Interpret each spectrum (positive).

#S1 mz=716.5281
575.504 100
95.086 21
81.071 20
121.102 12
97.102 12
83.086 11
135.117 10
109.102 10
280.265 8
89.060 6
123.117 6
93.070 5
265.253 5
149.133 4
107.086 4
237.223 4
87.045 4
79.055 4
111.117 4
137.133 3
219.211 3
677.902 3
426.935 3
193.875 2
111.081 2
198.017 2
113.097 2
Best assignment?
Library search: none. Ranked ion formulas (unconfirmed): C37H75NNaO10+ (score 0.08, explains 100%). Small ions: 135.117 C10H15+, 123.117 C9H15+, 121.102 C9H13+, 109.102 C8H13+, 97.102 C7H13+, 95.086 C7H11+, 93.070 C7H9+, 89.060 C4H9O2+, 83.086 C6H11+, 81.071 C6H9+. RT 349 s.

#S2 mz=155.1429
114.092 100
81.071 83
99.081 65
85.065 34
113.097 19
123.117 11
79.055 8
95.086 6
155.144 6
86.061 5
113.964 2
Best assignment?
C10H19O+; most likely C10H18O as [M+H]+. No structure assigned. RT 355 s.
Assigned peaks: 79.055 C6H7+ loss of C4H12O; 81.071 C6H9+ loss of C4H10O; 85.065 C5H9O+ loss of C5H10; 95.086 C7H11+ loss of C3H8O; 99.081 C6H11O+ loss of C4H8; 113.097 C7H13O+ loss of C3H6; 123.117 C9H15+ loss of CH4O; 155.144 precursor

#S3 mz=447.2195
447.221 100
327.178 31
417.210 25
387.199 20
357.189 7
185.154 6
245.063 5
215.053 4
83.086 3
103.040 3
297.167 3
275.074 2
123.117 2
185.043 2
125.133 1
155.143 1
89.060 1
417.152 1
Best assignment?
Ion formula probably C19H36NaO10+. Another ion of the same compound would help confirm this. RT 356 s.

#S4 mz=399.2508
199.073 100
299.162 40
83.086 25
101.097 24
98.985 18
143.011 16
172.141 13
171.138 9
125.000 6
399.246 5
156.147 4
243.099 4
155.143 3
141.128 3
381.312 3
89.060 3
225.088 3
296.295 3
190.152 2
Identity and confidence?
Likely Tri(butoxyethyl)phosphate, CCCCOCCOP(=O)(OCCOCCCC)OCCOCCCC (C18H39O7P, [M+H]+). RT 357 s.
Assigned peaks: 83.086 C6H11+; 98.985 H4O4P+; 101.097 C6H13O+ (*CCOCCCC); 125.000 C2H6O4P+; 143.011 C2H8O5P+; 171.138 C10H19O2+; 199.073 C6H16O5P+
Chance of each structure for C18H39O7P [M+H]+: Tri(butoxyethyl)phosphate, CCCCOCCOP(=O)(OCCOCCCC)OCCOCCCC (88%); none of these (12%)

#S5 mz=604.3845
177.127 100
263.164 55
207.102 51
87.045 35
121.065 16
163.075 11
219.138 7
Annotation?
Likely Cc1cc(CCC(=O)OCCOCCOCCOC(=O)CCc2cc(C)c(O)c(C(C)(C)C)c2)cc(C(C)(C)C)c1O (C34H50O8, [M+NH4]+). Likely class: Benzene and substituted derivatives. RT 360 s.
Assigned peaks: 87.045 C4H7O2+; 121.065 C8H9O+; 163.075 C10H11O2+; 177.127 C12H17O+ (*Cc1cc(C)c(O)c(C(C)(C)C)c1); 207.102 C12H15O3+
Chance of each structure for C34H50O8 [M+NH4]+: Cc1cc(CCC(=O)OCCOCCOCCOC(=O)CCc2cc(C)c(O)c(C(C)(C)C)c2)cc(C(C)(C)C)c1O (85%); none of these (15%)

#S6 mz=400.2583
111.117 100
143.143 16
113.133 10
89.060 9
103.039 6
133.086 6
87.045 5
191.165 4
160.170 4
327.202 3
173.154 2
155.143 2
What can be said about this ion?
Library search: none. Formula: undetermined. Small ions: 133.086 C6H13O3+, 113.133 C8H17+, 111.117 C8H15+, 103.039 C4H7O3+, 89.060 C4H9O2+. RT 363 s.

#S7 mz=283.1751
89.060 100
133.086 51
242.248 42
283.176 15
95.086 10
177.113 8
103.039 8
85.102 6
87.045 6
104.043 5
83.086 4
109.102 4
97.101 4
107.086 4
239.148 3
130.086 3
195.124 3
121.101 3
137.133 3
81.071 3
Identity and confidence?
Likely Hexaethylene glycol, OCCOCCOCCOCCOCCOCCO (C12H26O7, [M+H]+). RT 366 s.
Assigned peaks: 83.086 C6H11+; 85.102 C6H13+; 87.045 C4H7O2+; 89.060 C4H9O2+ (*CCOCCO); 95.086 C7H11+; 103.039 C4H7O3+; 133.086 C6H13O3+ (*CCOCCOCCO); 177.113 C8H17O4+ (*CCOCCOCCOCCO); 283.176 precursor
Chance of each structure for C12H26O7 [M+H]+: Hexaethylene glycol, OCCOCCOCCOCCOCCOCCO (83%); none of these (17%)

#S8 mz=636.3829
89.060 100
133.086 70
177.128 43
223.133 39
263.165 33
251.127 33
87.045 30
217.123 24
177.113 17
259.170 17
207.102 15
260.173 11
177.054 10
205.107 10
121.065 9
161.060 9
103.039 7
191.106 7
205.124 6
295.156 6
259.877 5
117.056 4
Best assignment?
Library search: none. Formula: undetermined. Small ions: 121.065 C8H9O+, 103.039 C4H7O3+, 89.060 C4H9O2+, 87.045 C4H7O2+. Commonly read as 89.060 (polyethylene glycol unit), though other structures fit. RT 368 s.

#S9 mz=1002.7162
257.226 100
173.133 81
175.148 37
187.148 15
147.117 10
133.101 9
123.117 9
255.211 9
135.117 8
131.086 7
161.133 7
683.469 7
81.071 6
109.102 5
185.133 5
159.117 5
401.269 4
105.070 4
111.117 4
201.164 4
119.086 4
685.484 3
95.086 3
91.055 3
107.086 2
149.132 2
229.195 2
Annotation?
Ion formula probably C65H96NO7+. RT 371 s.
Assigned peaks: 81.071 C6H9+; 105.070 C8H9+; 109.102 C8H13+; 111.117 C8H15+; 123.117 C9H15+; 131.086 C10H11+; 133.101 C10H13+; 135.117 C10H15+; 147.117 C11H15+; 159.117 C12H15+; 161.133 C12H17+; 173.133 C13H17+; 175.148 C13H19+; 185.133 C14H17+; 187.148 C14H19+; 683.469 C45H63O5+

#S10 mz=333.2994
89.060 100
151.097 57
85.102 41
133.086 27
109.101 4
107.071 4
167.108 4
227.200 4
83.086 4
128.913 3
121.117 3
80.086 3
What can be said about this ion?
[M+H]+ of C19H40O4; a weak lead is 2-[2-(2-tridecoxyethoxy)ethoxy]ethanol, CCCCCCCCCCCCCOCCOCCOCCO or something close to it. RT 375 s.
Assigned peaks: 85.102 C6H13+; 107.071 C4H11O3+; 109.101 C8H13+; 151.097 C6H15O4+
Chance of each structure for C19H40O4 [M+H]+: 2-[2-(2-tridecoxyethoxy)ethoxy]ethanol, CCCCCCCCCCCCCOCCOCCOCCO (61%); 2-[2-[2-(11-methyldodecoxy)ethoxy]ethoxy]ethanol, CC(C)CCCCCCCCCCOCCOCCOCCO (4%); none of these (35%)

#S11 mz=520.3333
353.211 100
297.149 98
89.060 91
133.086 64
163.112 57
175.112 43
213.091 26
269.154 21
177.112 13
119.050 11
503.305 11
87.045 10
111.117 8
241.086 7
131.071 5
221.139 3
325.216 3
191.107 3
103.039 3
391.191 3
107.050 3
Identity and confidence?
Composition C22H50NO12+; not identified further. This scan alone may not settle the call. RT 379 s.
Assigned peaks: 87.045 C4H7O2+; 89.060 C4H9O2+; 111.117 C8H15+; 119.050 C8H7O+; 131.071 C6H11O3+; 133.086 C6H13O3+; 163.112 C11H15O+; 175.112 C12H15O+; 213.091 C14H13O2+; 241.086 C15H13O3+

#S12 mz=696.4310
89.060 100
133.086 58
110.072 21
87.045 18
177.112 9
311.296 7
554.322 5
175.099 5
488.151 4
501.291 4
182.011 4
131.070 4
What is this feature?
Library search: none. Formula: undetermined. Small ions: 110.072 C5H8N3+, 89.060 C4H9O2+, 87.045 C4H7O2+. Commonly read as 110.072 (histidine immonium), 89.060 (polyethylene glycol unit), though other structures fit. RT 385 s.

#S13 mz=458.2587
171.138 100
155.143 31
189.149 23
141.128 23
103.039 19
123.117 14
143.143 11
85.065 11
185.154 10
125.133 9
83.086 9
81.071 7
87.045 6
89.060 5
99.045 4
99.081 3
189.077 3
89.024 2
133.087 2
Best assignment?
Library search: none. Formula: undetermined. Small ions: 143.143 C9H19O+, 125.133 C9H17+, 123.117 C9H15+, 103.039 C4H7O3+, 87.045 C4H7O2+, 85.065 C5H9O+, 83.086 C6H11+, 81.071 C6H9+. RT 387 s.

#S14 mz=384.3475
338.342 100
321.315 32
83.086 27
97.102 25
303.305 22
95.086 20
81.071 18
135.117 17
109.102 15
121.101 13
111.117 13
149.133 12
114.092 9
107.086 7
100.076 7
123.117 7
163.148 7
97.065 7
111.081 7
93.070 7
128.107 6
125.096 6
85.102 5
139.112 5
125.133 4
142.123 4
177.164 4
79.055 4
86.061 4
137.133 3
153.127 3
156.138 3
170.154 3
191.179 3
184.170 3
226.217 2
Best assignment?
Composition C23H46NO3+; not identified further. RT 405 s.
Assigned peaks: 81.071 C6H9+; 83.086 C6H11+; 85.102 C6H13+; 93.070 C7H9+; 95.086 C7H11+; 97.065 C6H9O+; 97.102 C7H13+; 100.076 C5H10NO+; 107.086 C8H11+; 109.102 C8H13+; 111.081 C7H11O+; 111.117 C8H15+; 114.092 C6H12NO+; 121.101 C9H13+; 123.117 C9H15+; 125.096 C8H13O+; 125.133 C9H17+; 128.107 C7H14NO+; 135.117 C10H15+; 139.112 C9H15O+; 142.123 C8H16NO+; 149.133 C11H17+; 163.148 C12H19+

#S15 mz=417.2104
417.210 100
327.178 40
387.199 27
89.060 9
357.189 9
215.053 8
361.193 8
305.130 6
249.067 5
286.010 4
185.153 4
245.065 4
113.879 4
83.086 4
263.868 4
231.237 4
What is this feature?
Ion formula probably C18H34NaO9+. Another ion of the same compound would help confirm this. RT 423 s.

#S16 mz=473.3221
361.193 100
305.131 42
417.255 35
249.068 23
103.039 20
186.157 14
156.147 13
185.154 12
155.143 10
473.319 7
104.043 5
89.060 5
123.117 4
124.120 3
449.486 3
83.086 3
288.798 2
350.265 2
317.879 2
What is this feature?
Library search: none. Formula: undetermined. Small ions: 103.039 C4H7O3+, 89.060 C4H9O2+. RT 425 s.

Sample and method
MS platform: Q Exactive
Run type: blank
Study: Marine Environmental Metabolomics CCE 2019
